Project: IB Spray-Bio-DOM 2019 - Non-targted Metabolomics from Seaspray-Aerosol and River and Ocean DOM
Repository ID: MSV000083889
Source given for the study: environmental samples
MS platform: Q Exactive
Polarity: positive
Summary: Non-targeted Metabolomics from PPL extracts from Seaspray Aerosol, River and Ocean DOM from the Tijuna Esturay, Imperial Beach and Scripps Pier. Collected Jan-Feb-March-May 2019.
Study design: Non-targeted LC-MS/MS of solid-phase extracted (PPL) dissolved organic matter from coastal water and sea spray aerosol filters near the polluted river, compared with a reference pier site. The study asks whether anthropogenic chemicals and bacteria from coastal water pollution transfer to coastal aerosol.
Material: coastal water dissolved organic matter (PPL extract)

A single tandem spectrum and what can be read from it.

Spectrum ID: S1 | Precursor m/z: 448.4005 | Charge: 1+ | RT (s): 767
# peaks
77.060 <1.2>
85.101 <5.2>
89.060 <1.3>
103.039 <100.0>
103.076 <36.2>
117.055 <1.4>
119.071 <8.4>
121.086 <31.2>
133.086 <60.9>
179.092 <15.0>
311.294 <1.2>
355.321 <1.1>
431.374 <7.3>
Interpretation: Tentatively octadecyl 2-[2-(2-methoxyethoxy)ethoxy]acetate, CCCCCCCCCCCCCCCCCCOC(=O)COCCOCCOC or a related isomer (C25H50O5, [M+NH4]+). Confidence 0.57.
Structure candidates for C25H50O5 [M+NH4]+, most likely first: octadecyl 2-[2-(2-methoxyethoxy)ethoxy]acetate, CCCCCCCCCCCCCCCCCCOC(=O)COCCOCCOC 0.57 | other 0.43
